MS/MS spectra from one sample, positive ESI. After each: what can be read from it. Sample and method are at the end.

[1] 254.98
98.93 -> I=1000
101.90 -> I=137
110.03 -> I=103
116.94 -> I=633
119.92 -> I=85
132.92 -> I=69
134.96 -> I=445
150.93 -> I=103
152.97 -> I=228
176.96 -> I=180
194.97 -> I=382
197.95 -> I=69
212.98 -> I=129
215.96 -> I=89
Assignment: Reads as inorganic or metal-containing ion. A better scan would help confirm this. Eluted at 3.2 min.

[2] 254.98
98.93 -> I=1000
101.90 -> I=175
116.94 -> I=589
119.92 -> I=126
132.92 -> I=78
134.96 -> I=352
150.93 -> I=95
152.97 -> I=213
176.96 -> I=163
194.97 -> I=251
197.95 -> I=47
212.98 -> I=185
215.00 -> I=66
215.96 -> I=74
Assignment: Reads as inorganic or metal-containing ion. A better scan would help confirm this. Eluted at 2.9 min.

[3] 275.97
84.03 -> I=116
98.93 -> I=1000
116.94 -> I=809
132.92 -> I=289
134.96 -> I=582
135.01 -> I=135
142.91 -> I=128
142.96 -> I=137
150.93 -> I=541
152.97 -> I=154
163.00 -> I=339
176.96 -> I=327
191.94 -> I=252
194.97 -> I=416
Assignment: Reads as inorganic or metal-containing ion. A better scan would help confirm this. Eluted at 2.1 min.

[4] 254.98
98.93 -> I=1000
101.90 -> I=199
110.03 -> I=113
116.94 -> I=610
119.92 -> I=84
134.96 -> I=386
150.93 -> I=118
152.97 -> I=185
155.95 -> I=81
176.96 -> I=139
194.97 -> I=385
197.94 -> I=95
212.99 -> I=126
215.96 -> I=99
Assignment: Reads as inorganic or metal-containing ion. A better scan would help confirm this. Eluted at 3.4 min.

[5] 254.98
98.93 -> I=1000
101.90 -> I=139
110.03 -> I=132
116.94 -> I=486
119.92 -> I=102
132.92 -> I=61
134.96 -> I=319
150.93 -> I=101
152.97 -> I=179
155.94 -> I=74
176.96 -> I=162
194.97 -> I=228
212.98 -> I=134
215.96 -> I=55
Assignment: Reads as inorganic or metal-containing ion. A better scan would help confirm this. Eluted at 3.0 min.

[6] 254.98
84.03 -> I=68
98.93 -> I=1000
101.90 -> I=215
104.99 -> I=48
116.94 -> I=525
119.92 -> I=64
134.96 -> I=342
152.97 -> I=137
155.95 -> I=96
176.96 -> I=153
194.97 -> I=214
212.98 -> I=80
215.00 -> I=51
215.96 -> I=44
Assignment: Reads as inorganic or metal-containing ion. A better scan would help confirm this. Eluted at 3.5 min.

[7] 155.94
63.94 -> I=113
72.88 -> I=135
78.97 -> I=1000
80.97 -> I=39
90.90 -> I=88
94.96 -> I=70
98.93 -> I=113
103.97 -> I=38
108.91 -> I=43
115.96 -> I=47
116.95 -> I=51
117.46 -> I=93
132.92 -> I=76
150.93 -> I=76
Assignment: Reads as inorganic or metal-containing ion. A better scan would help confirm this. Eluted at 2.2 min.

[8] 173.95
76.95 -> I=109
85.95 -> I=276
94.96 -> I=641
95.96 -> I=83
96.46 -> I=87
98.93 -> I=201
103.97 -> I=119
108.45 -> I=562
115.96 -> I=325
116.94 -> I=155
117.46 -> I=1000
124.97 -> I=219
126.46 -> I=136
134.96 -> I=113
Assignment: Reads as inorganic or metal-containing ion. A better scan would help confirm this. Eluted at 2.0 min.

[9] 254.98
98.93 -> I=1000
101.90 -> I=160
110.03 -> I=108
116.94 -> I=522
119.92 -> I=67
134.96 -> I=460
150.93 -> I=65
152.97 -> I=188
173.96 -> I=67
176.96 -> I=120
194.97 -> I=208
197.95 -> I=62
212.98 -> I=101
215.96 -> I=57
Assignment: Reads as inorganic or metal-containing ion. A better scan would help confirm this. Eluted at 3.1 min.

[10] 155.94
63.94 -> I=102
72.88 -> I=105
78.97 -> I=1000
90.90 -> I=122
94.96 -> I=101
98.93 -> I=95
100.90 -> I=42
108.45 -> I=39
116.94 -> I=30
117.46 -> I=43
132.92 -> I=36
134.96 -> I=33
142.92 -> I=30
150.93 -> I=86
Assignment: Reads as inorganic or metal-containing ion. A better scan would help confirm this. Eluted at 2.1 min.

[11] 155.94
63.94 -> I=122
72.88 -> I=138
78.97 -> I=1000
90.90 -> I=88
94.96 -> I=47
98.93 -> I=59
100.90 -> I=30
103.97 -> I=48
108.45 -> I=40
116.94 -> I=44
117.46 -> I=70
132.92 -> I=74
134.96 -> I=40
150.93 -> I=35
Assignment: Reads as inorganic or metal-containing ion. A better scan would help confirm this. Eluted at 2.1 min.

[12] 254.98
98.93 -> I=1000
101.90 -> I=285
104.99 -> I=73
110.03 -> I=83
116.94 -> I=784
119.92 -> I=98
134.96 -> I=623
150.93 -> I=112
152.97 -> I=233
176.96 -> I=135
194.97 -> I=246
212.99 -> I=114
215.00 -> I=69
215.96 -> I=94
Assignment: Reads as inorganic or metal-containing ion. A better scan would help confirm this. Eluted at 3.6 min.

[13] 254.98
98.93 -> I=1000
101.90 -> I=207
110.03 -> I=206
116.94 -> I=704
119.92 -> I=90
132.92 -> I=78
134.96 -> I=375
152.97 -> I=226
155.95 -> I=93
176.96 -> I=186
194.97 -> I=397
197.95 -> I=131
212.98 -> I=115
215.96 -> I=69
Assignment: Reads as inorganic or metal-containing ion. A better scan would help confirm this. Eluted at 3.4 min.

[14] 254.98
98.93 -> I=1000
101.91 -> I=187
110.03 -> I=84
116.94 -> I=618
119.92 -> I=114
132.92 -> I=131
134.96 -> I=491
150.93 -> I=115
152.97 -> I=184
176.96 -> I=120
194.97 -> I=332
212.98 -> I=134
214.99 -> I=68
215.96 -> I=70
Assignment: Reads as inorganic or metal-containing ion. A better scan would help confirm this. Eluted at 3.1 min.

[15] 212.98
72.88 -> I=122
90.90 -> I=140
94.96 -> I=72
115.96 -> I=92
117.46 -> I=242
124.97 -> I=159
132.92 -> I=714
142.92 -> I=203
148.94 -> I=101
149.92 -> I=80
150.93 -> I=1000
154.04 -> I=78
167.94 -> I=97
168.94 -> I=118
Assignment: Reads as inorganic or metal-containing ion. A better scan would help confirm this. Eluted at 2.0 min.

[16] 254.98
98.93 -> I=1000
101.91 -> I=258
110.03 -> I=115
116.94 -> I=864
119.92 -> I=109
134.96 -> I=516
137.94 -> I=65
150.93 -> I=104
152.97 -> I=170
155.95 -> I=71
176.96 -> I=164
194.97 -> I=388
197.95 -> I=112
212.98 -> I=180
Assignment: Reads as inorganic or metal-containing ion. A better scan would help confirm this. Eluted at 3.5 min.

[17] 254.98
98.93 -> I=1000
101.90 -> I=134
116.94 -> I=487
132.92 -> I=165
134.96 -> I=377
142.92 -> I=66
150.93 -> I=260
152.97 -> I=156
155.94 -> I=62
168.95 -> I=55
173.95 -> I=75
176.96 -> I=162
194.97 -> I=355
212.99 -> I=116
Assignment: Reads as inorganic or metal-containing ion. A better scan would help confirm this. Eluted at 2.0 min.

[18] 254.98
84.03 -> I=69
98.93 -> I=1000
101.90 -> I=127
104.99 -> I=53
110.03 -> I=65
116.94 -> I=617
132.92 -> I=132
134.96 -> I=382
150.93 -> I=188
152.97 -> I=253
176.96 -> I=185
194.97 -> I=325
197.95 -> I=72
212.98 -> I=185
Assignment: Reads as inorganic or metal-containing ion. A better scan would help confirm this. Eluted at 2.6 min.

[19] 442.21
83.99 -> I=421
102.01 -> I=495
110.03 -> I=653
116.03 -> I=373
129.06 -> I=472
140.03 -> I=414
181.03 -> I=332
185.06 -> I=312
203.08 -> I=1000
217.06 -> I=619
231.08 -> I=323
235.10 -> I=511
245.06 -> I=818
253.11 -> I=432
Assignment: Best ion formula, uncertain: C21H32NO9+. This spectrum alone may not be enough to confirm it. Eluted at 2.6 min.

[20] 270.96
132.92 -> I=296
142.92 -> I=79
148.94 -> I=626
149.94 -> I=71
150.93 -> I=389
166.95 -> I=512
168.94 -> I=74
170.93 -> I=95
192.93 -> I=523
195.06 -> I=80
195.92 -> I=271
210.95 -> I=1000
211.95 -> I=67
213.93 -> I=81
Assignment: Reads as inorganic or metal-containing ion. A better scan would help confirm this. Eluted at 2.1 min.

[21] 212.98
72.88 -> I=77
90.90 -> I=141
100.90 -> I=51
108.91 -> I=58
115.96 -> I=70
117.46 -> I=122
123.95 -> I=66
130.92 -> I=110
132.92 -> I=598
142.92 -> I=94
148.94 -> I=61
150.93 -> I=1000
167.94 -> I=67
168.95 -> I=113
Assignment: Reads as inorganic or metal-containing ion. A better scan would help confirm this. Eluted at 2.1 min.

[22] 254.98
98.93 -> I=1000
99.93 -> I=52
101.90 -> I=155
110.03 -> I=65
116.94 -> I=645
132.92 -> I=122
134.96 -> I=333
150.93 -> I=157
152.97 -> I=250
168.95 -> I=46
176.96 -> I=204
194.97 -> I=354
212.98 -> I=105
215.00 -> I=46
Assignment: Reads as inorganic or metal-containing ion. A better scan would help confirm this. Eluted at 2.6 min.

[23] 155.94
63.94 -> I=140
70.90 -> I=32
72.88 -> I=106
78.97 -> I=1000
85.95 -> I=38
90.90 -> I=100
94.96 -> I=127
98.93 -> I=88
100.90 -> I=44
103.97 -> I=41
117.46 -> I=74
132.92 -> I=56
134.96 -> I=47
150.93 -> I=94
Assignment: Reads as inorganic or metal-containing ion. A better scan would help confirm this. Eluted at 2.2 min.

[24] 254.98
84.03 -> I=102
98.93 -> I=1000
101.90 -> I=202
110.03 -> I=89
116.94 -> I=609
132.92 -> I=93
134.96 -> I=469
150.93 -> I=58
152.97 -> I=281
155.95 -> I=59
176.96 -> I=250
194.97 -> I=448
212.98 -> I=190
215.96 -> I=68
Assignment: Reads as inorganic or metal-containing ion. A better scan would help confirm this. Eluted at 3.0 min.

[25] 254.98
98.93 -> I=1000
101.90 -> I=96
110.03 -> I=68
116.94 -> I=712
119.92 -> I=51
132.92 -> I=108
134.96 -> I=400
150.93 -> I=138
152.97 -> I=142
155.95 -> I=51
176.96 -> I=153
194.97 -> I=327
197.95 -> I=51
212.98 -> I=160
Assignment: Reads as inorganic or metal-containing ion. A better scan would help confirm this. Eluted at 2.9 min.

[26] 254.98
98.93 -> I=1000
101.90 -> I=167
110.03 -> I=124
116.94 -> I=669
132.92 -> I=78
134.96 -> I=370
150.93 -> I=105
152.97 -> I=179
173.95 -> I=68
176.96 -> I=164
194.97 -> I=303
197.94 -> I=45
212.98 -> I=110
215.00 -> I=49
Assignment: Reads as inorganic or metal-containing ion. A better scan would help confirm this. Eluted at 2.8 min.

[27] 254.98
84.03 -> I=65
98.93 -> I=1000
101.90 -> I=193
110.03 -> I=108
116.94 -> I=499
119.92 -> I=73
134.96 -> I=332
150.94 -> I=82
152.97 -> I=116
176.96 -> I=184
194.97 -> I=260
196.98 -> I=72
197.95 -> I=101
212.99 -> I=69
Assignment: Reads as inorganic or metal-containing ion. A better scan would help confirm this. Eluted at 3.4 min.

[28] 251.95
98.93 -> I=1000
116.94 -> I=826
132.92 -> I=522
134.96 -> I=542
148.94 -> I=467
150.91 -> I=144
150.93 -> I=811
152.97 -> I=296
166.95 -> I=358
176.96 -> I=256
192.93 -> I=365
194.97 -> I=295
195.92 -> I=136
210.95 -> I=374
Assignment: Reads as inorganic or metal-containing ion. A better scan would help confirm this. Eluted at 2.0 min.

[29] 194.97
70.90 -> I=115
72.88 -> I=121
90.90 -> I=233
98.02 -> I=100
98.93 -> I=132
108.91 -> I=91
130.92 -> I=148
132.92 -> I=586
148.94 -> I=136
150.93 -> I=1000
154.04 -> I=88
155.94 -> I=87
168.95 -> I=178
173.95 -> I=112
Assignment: Reads as inorganic or metal-containing ion. A better scan would help confirm this. Eluted at 2.0 min.

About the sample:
Species: Bacteroides vulgatus
Mass spectrometer: impact HD
Study design: Human gut bacteria were grown anaerobically in diluted BHI supplemented with coffee extract or a chemical mixture to study microbial biotransformation. Cultures of four species are compared with uninoculated medium controls and unsupplemented cultures.
Time: 48 h
Medium: diluted BHI
Treatment: coffee extract
Strain: ATCC 8482
Setting: anaerobic
Extract: 50% methanol-water
Study: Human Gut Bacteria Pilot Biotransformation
